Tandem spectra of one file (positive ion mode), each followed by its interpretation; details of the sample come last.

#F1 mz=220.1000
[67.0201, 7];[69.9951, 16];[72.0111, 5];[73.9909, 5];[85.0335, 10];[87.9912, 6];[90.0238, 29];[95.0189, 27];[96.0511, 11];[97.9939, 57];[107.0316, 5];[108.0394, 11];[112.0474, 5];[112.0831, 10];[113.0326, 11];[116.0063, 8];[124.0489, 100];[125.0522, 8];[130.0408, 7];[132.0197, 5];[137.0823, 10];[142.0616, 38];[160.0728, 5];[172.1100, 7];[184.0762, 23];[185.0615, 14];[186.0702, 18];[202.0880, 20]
Precursor loses H2O to 202.0880, H2O + NH3 to 185.0615. Observed at 0.7 min.

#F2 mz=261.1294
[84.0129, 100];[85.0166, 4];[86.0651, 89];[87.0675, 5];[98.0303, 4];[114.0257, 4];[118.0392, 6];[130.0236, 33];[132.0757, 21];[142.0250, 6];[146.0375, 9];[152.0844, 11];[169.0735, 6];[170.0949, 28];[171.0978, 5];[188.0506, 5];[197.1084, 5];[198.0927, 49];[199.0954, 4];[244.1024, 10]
Precursor loses NH3 to 244.1024. Observed at 0.9 min.

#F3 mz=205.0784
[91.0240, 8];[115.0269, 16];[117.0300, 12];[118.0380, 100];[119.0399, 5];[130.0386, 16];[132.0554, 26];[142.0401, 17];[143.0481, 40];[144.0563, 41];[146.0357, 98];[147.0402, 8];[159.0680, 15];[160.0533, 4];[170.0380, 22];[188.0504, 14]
Precursor loses NH3 to 188.0504. Observed at 1.2 min.

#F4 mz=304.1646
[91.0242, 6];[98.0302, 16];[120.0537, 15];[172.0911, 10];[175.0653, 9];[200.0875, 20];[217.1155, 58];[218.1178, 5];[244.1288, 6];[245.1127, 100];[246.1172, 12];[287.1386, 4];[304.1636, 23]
Probably not a sample metabolite as such: magnesium adduct ion, MgC14H29O3Cl+. Observed at 1.4 min.

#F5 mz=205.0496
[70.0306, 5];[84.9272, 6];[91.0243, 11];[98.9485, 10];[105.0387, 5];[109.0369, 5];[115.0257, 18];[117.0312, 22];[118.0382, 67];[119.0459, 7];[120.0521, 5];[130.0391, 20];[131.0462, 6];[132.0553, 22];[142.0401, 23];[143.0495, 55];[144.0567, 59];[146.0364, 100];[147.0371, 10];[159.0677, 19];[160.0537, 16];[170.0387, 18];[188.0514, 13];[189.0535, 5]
Tentative composition C11H9O4+. Observed at 1.5 min.

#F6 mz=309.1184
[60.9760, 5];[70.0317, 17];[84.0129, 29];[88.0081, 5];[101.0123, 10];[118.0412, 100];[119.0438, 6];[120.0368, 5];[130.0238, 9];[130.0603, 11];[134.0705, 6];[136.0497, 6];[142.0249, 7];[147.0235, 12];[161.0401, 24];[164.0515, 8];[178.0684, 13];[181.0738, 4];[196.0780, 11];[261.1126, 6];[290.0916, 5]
Low-mass fragments fit 136.0497 C6H6N3O+, 134.0705 C7H8N3+. Observed at 2.4 min.

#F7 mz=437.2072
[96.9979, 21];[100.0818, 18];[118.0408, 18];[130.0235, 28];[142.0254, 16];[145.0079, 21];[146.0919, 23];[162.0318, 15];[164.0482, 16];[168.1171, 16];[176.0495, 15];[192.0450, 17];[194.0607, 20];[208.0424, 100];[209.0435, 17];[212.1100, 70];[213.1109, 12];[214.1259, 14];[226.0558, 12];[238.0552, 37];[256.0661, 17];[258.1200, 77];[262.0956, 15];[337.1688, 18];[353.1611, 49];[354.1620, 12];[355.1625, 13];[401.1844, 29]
Precursor loses 2 H2O to 401.1844. Low-mass fragments fit 146.0919 C5H12N3O2+. Observed at 2.5 min.

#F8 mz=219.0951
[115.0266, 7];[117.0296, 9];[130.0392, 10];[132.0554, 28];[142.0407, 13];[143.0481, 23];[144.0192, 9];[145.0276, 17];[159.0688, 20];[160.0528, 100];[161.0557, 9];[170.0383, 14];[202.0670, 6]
No annotation. Observed at 2.6 min.

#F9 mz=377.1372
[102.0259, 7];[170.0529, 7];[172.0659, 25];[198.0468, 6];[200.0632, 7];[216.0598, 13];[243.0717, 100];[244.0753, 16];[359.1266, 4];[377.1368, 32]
Formula candidates: C15H25N2O7S+ 0.08. Observed at 2.6 min.

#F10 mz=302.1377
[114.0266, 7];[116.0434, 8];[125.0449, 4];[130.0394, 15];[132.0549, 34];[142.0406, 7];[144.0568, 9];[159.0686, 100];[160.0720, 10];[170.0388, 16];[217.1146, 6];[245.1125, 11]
Low-mass fragments fit 132.0549 C7H6N3+, 130.0394 C7H4N3+. Observed at 2.6 min.

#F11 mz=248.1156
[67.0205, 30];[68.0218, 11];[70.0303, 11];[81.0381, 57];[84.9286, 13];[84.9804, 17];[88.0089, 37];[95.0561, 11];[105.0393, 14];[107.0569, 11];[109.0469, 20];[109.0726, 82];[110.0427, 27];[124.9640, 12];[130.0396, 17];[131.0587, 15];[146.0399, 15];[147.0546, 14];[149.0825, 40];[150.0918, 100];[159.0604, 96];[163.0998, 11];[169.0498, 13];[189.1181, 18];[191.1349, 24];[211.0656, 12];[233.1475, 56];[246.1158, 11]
Low-mass fragments fit 130.0396 C7H4N3+. Observed at 2.7 min.

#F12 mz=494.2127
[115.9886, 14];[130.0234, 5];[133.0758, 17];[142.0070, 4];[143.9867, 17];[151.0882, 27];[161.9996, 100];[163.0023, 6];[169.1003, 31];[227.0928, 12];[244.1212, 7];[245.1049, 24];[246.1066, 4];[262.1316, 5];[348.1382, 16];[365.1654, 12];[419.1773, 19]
Low-mass fragments fit 169.1003 C13H13+, 133.0758 C8H9N2+. Observed at 2.7 min.

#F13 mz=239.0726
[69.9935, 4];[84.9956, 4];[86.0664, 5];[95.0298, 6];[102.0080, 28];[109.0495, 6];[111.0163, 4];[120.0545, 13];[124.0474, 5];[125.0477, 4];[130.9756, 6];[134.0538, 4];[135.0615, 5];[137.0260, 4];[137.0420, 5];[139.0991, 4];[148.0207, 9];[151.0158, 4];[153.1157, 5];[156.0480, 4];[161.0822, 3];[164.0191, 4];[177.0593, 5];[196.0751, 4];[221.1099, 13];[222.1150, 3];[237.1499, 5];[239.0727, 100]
Low-mass fragments fit 109.0495 C3H9O4+. Observed at 2.8 min.

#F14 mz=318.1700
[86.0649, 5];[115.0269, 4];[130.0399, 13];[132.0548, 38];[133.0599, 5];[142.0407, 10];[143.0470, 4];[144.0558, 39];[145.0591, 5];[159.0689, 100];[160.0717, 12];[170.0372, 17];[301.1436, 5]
Tentative composition C18H24NO4+. A better scan would help confirm this. Observed at 2.9 min.

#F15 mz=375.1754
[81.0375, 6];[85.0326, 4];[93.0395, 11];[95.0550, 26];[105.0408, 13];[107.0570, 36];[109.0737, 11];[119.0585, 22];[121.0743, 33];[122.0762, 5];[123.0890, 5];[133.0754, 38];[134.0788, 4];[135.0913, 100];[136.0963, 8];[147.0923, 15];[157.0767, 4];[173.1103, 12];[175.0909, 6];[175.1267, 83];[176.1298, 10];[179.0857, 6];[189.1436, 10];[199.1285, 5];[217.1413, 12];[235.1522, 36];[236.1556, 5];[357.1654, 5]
Low-mass fragments fit 135.0913 C8H11N2+, 133.0754 C8H9N2+. Formula candidates: C20H27N2O3S+ 0.13. Observed at 3.4 min.

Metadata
Organism: Amanita pachycolea
MS platform: impact HD
Setting: wild collected, mushroom festival, rural
Material: mushroom fruiting body tissue
Extract: methanol
Dataset: Mount Pisgah Mushrooms 2019 Samples
Keywords: Mushrooms, Mount Pisgah
Repository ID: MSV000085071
